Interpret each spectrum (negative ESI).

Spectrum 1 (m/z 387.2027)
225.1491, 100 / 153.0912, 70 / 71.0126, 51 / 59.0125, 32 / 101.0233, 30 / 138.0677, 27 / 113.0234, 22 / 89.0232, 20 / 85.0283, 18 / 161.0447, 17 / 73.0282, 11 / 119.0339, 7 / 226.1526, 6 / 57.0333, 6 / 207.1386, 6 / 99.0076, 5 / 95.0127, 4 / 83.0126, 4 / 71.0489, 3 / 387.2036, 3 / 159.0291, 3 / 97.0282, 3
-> Mass differences fit C6H10O5 to 225.1491. Small ions: 138.0677 C6H8N3O-. Tentative formulas, best first: C20H27N4O4- (score 0.37, explains 97%). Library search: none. CE 27.5.

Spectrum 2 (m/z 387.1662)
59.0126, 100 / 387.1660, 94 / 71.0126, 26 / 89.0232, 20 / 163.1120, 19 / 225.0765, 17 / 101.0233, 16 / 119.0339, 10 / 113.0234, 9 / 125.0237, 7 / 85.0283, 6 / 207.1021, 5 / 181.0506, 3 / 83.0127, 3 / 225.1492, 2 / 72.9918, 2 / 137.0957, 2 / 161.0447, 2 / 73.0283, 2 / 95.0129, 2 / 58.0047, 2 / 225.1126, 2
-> Ion formula probably C18H27O9-. This spectrum alone may not be enough to confirm it. CE 27.5.

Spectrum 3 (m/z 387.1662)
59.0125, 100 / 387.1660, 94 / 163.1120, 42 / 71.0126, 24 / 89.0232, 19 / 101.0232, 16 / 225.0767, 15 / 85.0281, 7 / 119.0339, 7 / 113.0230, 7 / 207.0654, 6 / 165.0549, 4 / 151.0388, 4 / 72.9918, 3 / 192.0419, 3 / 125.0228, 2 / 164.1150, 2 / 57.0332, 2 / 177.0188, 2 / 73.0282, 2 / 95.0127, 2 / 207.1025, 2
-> Ion formula probably C18H27O9-. This spectrum alone may not be enough to confirm it. CE 27.5.

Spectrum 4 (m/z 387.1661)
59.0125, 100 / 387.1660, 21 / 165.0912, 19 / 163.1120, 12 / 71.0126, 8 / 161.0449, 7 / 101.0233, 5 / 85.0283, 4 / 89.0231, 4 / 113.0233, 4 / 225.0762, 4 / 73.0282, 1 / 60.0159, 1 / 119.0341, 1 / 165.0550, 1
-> Ion formula probably C18H27O9-. This spectrum alone may not be enough to confirm it. CE 27.5.

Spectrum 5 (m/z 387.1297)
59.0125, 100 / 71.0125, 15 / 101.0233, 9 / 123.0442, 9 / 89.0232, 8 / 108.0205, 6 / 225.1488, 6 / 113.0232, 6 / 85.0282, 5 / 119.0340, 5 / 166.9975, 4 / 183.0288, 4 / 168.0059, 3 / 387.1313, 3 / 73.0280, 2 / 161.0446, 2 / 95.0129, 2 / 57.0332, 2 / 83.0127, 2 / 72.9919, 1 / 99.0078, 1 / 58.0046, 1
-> Ion formula probably C17H23O10-. This spectrum alone may not be enough to confirm it. CE 27.5.

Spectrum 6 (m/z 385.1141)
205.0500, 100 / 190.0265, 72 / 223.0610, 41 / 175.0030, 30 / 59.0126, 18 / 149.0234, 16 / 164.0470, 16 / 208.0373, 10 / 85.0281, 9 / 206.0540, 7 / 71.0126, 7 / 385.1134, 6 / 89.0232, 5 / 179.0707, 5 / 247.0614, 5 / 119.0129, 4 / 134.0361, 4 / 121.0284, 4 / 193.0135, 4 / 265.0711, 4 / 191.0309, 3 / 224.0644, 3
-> C17H21O10-; most likely C17H22O10 as [M-H]-. No structure assigned. Class: Cinnamic acids and derivatives. Estimated probability 1.00. CE 27.5.
Candidates for C17H22O10 [M-H]-, with the chance of each: Sinapoylhexoside, COc1cc(C=CC(=O)OC2OC(CO)C(O)C(O)C2O)cc(OC)c1O (0.08); COc1cc(C=CC(=O)OC2C(CO)OC(O)C(O)C2O)cc(OC)c1O (0.03); COc1cc(C=CC(=O)OC2C(O)OC(CO)C(O)C2O)cc(OC)c1O (in silico) (0.03); something else (0.86)
Peak assignments: 164.0470 = C9H8O3-•; 179.0707 = C10H11O3-; 190.0265 = C10H6O4-•; 205.0500 = C11H9O4-; 208.0373 = C10H8O5-•; 223.0610 = C11H11O5-; 247.0614 = C13H11O5-; 385.1134 = C17H21O10- precursor

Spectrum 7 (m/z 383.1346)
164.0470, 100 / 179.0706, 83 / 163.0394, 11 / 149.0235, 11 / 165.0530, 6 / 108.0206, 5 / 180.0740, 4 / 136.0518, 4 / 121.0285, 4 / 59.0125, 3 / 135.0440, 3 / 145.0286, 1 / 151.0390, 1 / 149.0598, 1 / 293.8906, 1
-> Ion formula probably C18H23O9-. This spectrum alone may not be enough to confirm it. Estimated probability 0.67. CE 27.5.
Peak assignments: 163.0394 = C9H7O3-; 164.0470 = C9H8O3-•; 179.0706 = C10H11O3-

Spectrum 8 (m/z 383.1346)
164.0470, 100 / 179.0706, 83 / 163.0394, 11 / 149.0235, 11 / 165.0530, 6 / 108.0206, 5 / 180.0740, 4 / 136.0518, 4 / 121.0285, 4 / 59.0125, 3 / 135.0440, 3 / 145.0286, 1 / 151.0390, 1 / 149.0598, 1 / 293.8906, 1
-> Ion formula probably C18H23O9-. This spectrum alone may not be enough to confirm it. Estimated probability 0.67. CE 27.5.
Peak assignments: 163.0394 = C9H7O3-; 164.0470 = C9H8O3-•; 179.0706 = C10H11O3-

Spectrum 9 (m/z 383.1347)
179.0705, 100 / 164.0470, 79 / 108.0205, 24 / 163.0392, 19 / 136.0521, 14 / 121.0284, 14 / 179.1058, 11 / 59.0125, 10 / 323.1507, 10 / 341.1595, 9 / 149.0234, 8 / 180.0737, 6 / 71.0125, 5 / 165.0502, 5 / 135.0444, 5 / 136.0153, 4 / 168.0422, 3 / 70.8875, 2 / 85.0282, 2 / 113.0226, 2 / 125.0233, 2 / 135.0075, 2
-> Ion formula probably C18H23O9-. This spectrum alone may not be enough to confirm it. Estimated probability 0.75. CE 27.5.
Peak assignments: 135.0444 = C8H7O2-; 136.0521 = C8H8O2-•; 163.0392 = C9H7O3-; 179.0705 = C10H11O3-

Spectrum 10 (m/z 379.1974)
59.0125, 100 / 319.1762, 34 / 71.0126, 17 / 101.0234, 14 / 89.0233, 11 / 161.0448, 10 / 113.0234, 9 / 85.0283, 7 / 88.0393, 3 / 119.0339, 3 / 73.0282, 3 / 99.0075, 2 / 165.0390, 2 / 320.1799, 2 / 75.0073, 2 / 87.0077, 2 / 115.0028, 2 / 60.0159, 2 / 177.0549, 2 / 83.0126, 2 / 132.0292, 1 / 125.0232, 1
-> Ion formula probably C17H31O9-. This spectrum alone may not be enough to confirm it. CE 27.5.

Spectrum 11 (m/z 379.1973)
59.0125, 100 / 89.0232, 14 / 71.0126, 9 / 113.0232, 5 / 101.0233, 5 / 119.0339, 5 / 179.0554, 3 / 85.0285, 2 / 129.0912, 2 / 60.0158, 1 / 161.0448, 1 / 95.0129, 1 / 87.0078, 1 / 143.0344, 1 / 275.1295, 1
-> Ion formula probably C17H31O9-. This spectrum alone may not be enough to confirm it. CE 27.5.

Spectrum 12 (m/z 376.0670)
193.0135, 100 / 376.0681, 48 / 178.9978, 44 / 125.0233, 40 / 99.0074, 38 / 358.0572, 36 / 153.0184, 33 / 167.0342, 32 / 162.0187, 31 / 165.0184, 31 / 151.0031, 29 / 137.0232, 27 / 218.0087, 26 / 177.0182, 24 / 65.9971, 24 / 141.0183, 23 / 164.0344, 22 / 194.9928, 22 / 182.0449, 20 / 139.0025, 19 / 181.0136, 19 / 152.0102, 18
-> Mass differences fit H2O to 358.0572. No confident formula. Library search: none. CE 27.5.

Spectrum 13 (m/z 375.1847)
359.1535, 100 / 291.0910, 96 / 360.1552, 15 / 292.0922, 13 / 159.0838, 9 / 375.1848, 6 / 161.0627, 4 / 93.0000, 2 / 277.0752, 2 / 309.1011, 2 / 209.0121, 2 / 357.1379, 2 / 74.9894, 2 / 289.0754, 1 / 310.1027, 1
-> Tentative formulas, best first: C18H31O6S- (score 0.27, explains 56%). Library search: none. CE 27.5.

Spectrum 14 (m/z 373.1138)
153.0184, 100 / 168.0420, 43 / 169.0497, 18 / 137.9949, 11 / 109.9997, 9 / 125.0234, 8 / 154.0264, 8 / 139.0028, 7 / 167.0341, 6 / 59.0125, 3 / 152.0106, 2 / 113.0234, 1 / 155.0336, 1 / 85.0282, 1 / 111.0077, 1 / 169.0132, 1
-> Ion formula probably C16H21O10-. This spectrum alone may not be enough to confirm it. Estimated probability 0.67. CE 27.5.
Peak assignments: 153.0184 = C7H5O4-; 167.0341 = C8H7O4-; 168.0420 = C8H8O4-•; 169.0497 = C8H9O4-

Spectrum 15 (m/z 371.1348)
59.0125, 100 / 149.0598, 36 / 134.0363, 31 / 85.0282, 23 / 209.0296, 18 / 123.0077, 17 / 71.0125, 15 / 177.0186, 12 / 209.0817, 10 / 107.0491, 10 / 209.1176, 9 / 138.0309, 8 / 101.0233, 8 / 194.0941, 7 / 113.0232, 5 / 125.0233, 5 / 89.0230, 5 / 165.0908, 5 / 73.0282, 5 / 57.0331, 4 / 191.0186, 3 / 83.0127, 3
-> C17H23O9-; most likely C17H24O9 as [M-H]-. No structure assigned. CE 27.5.

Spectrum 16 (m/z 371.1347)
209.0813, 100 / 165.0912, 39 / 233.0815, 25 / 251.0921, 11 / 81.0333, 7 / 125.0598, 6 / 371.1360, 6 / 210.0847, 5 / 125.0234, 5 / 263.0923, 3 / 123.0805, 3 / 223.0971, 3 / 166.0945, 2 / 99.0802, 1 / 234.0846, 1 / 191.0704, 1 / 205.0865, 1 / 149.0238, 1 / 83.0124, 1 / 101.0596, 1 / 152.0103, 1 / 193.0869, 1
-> [M-H]- of C17H24O9; a weak lead is 1-[(3-methylbutanoyl)phloroglucinyl]-glucopyranoside, CC(C)CC(=O)c1c(O)cc(O)cc1OC1OC(CO)C(O)C(O)C1O or something close to it. Estimated probability 0.51. CE 27.5.
Candidates for C17H24O9 [M-H]-, with the chance of each: 1-[(pentanoyl)-phloroglucinyl]-glucopyranoside, CCCCC(=O)c1c(O)cc(O)cc1OC1OC(CO)C(O)C(O)C1O (0.06); 1-[(3-methylbutanoyl)phloroglucinyl]-glucopyranoside, CC(C)CC(=O)c1c(O)cc(O)cc1OC1OC(CO)C(O)C(O)C1O (0.04); something else (0.90)
Peak assignments: 165.0912 = C10H13O2-; 209.0813 = C11H13O4-; 233.0815 = C13H13O4-; 251.0921 = C13H15O5-; 371.1360 = C17H23O9- precursor

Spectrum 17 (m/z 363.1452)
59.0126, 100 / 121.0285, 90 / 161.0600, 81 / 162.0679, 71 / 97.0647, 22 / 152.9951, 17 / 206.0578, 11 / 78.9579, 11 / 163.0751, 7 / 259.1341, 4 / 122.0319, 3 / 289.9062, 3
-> Ion formula probably C19H23O7-. CE 27.5.

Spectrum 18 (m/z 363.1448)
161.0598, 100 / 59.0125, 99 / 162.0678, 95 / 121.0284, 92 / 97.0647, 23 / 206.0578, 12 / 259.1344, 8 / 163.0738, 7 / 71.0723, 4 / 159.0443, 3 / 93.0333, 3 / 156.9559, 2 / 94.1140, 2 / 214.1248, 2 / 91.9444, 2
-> Ion formula probably C19H23O7-. CE 27.5.

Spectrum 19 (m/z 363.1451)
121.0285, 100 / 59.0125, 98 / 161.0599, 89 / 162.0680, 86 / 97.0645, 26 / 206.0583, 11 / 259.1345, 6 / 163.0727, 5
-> Ion formula probably C19H23O7-. CE 27.5.

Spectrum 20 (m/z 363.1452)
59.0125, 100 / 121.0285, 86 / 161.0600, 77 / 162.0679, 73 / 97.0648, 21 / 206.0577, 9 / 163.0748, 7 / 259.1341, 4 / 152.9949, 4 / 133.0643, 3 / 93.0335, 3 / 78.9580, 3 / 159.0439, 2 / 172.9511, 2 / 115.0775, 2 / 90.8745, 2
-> Ion formula probably C19H23O7-. CE 27.5.

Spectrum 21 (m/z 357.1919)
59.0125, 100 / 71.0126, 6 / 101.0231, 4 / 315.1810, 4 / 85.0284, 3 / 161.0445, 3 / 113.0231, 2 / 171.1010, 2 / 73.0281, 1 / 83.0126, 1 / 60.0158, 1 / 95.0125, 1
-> Ion formula probably C18H29O7-. This spectrum alone may not be enough to confirm it. CE 27.5.

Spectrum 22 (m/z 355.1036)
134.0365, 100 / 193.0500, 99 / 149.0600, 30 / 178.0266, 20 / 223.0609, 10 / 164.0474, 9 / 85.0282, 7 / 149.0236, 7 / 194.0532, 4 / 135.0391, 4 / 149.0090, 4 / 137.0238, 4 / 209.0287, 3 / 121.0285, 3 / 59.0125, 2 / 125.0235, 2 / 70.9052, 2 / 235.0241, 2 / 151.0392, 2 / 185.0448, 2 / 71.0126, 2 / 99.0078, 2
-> Ion formula probably C16H19O9-. This spectrum alone may not be enough to confirm it. Estimated probability 0.63. CE 27.5.
Peak assignments: 134.0365 = C8H6O2-•; 149.0236 = C8H5O3-; 149.0600 = C9H9O2-; 178.0266 = C9H6O4-•; 193.0500 = C10H9O4-; 223.0609 = C11H11O5-

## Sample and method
Organism listed for the study: Indigofera bungeana
MS platform: Q Exactive
Title: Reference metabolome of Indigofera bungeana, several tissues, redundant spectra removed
